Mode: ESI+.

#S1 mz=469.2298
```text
114.103; 4%,
145.029; 4% [C9H5O2+],
177.054; 100% [C10H9O3+],
178.057; 12%,
248.128; 6% [C14H18NO3+],
290.150; 9% [C15H20N3O3+],
307.176; 27% [C15H23N4O3+],
308.181; 6%,
467.190; 6%,
469.229; 45% [C21H33N4O8+ (precursor)]
```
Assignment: Ion C21H33N4O8+, likely [M+H]+ of C21H32N4O8; structure open. tR 1.9 min.

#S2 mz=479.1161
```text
163.037; 3% [C7H8NaO3+],
185.021; 2% [C9H6NaO3+],
317.085; 10% [C11H18NaO9+],
318.090; 2%,
338.063; 2% [C15H14O9+•],
423.166; 3%,
479.116; 100% [C20H24NaO12+ (precursor)]
```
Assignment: [M+Na]+ of C20H24O12; probably apiosylskimmin, O=c1ccc2ccc(OC3OC(COC4OCC(O)(CO)C4O)C(O)C(O)C3O)cc2o1 or a near isomer. tR 2.1 min.
Chance of each structure for C20H24O12 [M+Na]+: apiosylskimmin, O=c1ccc2ccc(OC3OC(COC4OCC(O)(CO)C4O)C(O)C(O)C3O)cc2o1 0.47; O=c1ccc2ccc(OC3OC(CO)C(O)C(O)C3OC3OCC(O)(CO)C3O)cc2o1 0.18; O=c1ccc2ccc(OC3OC(COC4OCC(O)C(O)C4O)C(O)C(O)C3O)cc2o1 0.07; other 0.28

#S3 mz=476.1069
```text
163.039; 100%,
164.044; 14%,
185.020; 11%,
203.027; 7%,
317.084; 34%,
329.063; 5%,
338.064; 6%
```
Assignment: Candidate ion formulas, none certain: C20H24NNaO9P+ (100% of fragment height). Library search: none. tR 2.1 min.

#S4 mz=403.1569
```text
127.038; 21% [C6H7O3+],
333.079; 9% [C11H18NaO10+ (C5H10 lost)],
335.099; 9%,
383.061; 5%,
403.157; 100% [C16H28NaO10+ (precursor)]
```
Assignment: Best ion formula, uncertain: C16H28NaO10+. tR 2.6 min.
Chance of each structure for C16H28O10 [M+Na]+: C=CC(C)(C)OC1OC(COC2OCC(O)(CO)C2O)C(O)C(O)C1O 0.12; other 0.88

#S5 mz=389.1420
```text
127.042; 2%,
141.087; 3% [C6H14NaO2+],
185.040; 5%,
187.020; 3%,
227.048; 6%,
271.043; 5%,
285.130; 3% [C12H22NaO6+],
303.141; 30% [C12H24NaO7+ (C3H2O3 lost)],
304.146; 3%,
327.143; 3%,
337.119; 4%,
345.151; 63% [C14H26NaO8+ (CO2 lost)],
346.156; 11%,
389.142; 100% [C15H26NaO10+ (precursor)]
```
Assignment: Ion C15H26NaO10+, likely [M+Na]+ of C15H26O10; structure open. This scan alone may not settle the call. tR 2.7 min.
Chance of each structure for C15H26O10 [M+Na]+: CC(C)OC1OC(COC(=O)CC(C)(O)CC(=O)O)C(O)C(O)C1O 0.31; CC(C)OC1OC(CO)C(OC(=O)CC(C)(O)CC(=O)O)C(O)C1O 0.08; other 0.61

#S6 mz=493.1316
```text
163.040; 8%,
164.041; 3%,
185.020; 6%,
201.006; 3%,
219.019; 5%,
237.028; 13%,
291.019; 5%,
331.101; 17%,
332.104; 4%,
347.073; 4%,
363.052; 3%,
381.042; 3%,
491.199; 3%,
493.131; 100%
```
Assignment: Best ion formula, uncertain: C23H25O12+. This scan alone may not settle the call. tR 2.8 min.

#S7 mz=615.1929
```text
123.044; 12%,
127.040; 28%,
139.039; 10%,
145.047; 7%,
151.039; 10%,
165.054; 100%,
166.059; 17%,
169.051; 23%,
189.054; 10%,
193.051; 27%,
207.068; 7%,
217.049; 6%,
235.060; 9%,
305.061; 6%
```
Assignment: Fragments with one fitting formula: 139.039 C7H7O3+, 123.044 C7H7O2+. Formula: undetermined. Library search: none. tR 3.0 min.

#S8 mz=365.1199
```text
103.054; 14% [C8H7+],
127.044; 5%,
131.048; 100% [C9H7O+],
132.052; 6%,
145.050; 6% [C6H9O4+],
147.093; 7%,
163.077; 13%,
185.053; 15%,
203.050; 7%,
208.033; 6%,
219.016; 6%,
231.049; 5% [C9H11O7+],
346.258; 9%,
365.119; 11% [C16H22NaO8+ (precursor)]
```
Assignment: Tentatively COc1cc(C=CCOC2OC(CO)C(O)C(O)C2O)ccc1O or a related isomer (C16H22O8, [M+Na]+). tR 3.0 min.
Chance of each structure for C16H22O8 [M+Na]+: COc1cc(C=CCOC2OC(CO)C(O)C(O)C2O)ccc1O 0.52; other 0.48

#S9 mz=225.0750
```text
91.055; 46% [C7H7+],
118.042; 27%,
119.050; 67% [C8H7O+],
121.029; 13% [C7H5O2+],
132.020; 27%,
135.045; 17% [C8H7O2+ (C3H6O3 lost)],
147.044; 100% [C9H7O2+ (C2H6O3 lost)],
149.023; 70% [C8H5O3+ (C3H8O2 lost)],
164.045; 31%,
175.037; 52%,
177.017; 14% [C9H5O4+ (C2H8O lost)],
179.070; 33% [C10H11O3+ (CH2O2 lost)],
192.041; 52% [C10H8O4+•],
207.064; 21% [C11H11O4+ (H2O lost)]
```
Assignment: [M+H]+ of C11H12O5; best candidate, uncertain: Sinapic acid, COc1cc(C=CC(=O)O)cc(OC)c1O. tR 3.1 min.
Chance of each structure for C11H12O5 [M+H]+: Sinapic acid, COc1cc(C=CC(=O)O)cc(OC)c1O 0.56; 3-(3-hydroxy-4,5-dimethoxyphenyl)prop-2-enoic acid, COc1cc(C=CC(=O)O)cc(O)c1OC 0.08; other 0.36

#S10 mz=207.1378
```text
67.055; 10%,
91.055; 20% [C7H7+],
93.070; 24% [C7H9+],
95.086; 100% [C7H11+],
96.089; 10%,
105.069; 33% [C8H9+],
107.086; 10% [C8H11+],
119.085; 34% [C9H11+ (C4H8O2 lost)],
121.101; 16% [C9H13+ (C4H6O2 lost)],
123.080; 30% [C8H11O+ (C5H8O lost)],
131.084; 11% [C10H11+ (C3H8O2 lost)],
133.101; 10% [C10H13+ (C3H6O2 lost)],
149.096; 39% [C10H13O+ (C3H6O lost)],
189.126; 13%
```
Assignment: Ion C13H19O2+, likely [M+H]+ of C13H18O2; structure open. tR 3.2 min.
Chance of each structure for C13H18O2 [M+H]+: 4-Oxo-b-ionone, CC(=O)C=CC1=C(C)C(=O)CCC1(C)C 0.06; 3,5,5-trimethyl-4-[(E)-3-oxobut-1-enyl]cyclohex-3-en-1-one, CC(=O)C=CC1=C(C)CC(=O)CC1(C)C 0.04; other 0.90

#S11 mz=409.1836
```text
177.007; 2%,
293.089; 4% [C15H14N2NaO3+],
324.121; 2% [C17H19NNaO4+ (C3H7N3 lost)],
341.122; 2% [C15H18N4NaO4+ (C5H8 lost)],
409.184; 100% [C20H26N4NaO4+ (precursor)]
```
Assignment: Best ion formula, uncertain: C20H26N4NaO4+. tR 3.2 min.
Chance of each structure for C20H26N4O4 [M+Na]+: CC(=O)c1c(C)c2cnc(NC3CCOCC3O)nc2n(C2CCCC2)c1=O 0.13; other 0.87

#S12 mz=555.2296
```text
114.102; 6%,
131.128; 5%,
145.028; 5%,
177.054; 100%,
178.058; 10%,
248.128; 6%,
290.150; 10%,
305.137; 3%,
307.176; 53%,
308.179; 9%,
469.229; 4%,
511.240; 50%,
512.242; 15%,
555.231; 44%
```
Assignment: Mass differences fit CO2 to 511.240. Fragments with one fitting formula: 114.102 C5H12N3+. Formula: undetermined. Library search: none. tR 3.2 min.

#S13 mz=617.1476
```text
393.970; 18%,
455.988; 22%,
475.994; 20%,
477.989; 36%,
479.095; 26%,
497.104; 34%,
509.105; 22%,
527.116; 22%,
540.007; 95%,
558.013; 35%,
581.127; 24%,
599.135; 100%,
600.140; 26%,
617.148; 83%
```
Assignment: [M+Na]+ of C27H30O15; best candidate, uncertain: Vicenin 2, O=c1cc(-c2ccc(O)cc2)oc2c(C3OC(CO)C(O)C(O)C3O)c(O)c(C3OC(CO)C(O)C(O)C3O)c(O)c12. tR 3.3 min.

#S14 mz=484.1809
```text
133.101; 16% [C10H13+],
135.117; 2% [C10H15+],
176.057; 2%,
188.055; 2% [C7H10NO5+],
202.068; 6%,
247.095; 3% [C14H15O4+],
254.107; 2%,
273.109; 2%,
280.095; 3% [C14H16O6+•],
283.117; 8% [C14H19O6+],
309.132; 8% [C16H21O6+],
424.157; 6%,
425.162; 3%,
484.182; 100% [C22H30NO11+ (precursor)]
```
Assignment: Ion C22H30NO11+, likely [M+H]+ of C22H29NO11; structure open. Class: Nucleoside and nucleotide analogues. This scan alone may not settle the call. tR 3.4 min.
Chance of each structure for C22H29NO11 [M+H]+: CC1OC(OCC2OC(n3cc(CC(=O)O)c4ccccc43)C(O)C(O)C2O)C(O)C(O)C1O 0.24; CC1OC(OC2C(O)C(O)C(CO)OC2n2cc(CC(=O)O)c3ccccc32)C(O)C(O)C1O (in silico) 0.07; other 0.69

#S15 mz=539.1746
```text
169.048; 3% [C6H10NaO4+],
185.043; 3% [C8H9O5+],
232.070; 27% [C11H13NaO4+•],
233.077; 9%,
267.083; 4% [C11H16NaO6+],
293.089; 5%,
313.087; 5%,
329.085; 24%,
395.133; 9% [C19H23O9+],
437.145; 3% [C21H25O10+],
477.174; 19%,
478.173; 6%,
479.158; 8%,
539.173; 100% [C23H32NaO13+ (precursor)]
```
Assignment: Tentatively COc1cc(C=CCO)cc(OC)c1OC1OC(COC(=O)CC(C)(O)CC(=O)O)C(O)C(O)C1O or a related isomer (C23H32O13, [M+Na]+). tR 3.4 min.
Chance of each structure for C23H32O13 [M+Na]+: COc1cc(C=CCO)cc(OC)c1OC1OC(COC(=O)CC(C)(O)CC(=O)O)C(O)C(O)C1O 0.55; other 0.45

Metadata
Source given for the study: food metagenome
Mass spectrometer: maXis
Material: Pomelo_peel
Extract: ethanol-water (19:1)
Food category: food_source_plant
Method: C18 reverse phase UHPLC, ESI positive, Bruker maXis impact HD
Setting: solid material, frozen
Project: GFOP - Food - Beverage - Data set 1
Keywords: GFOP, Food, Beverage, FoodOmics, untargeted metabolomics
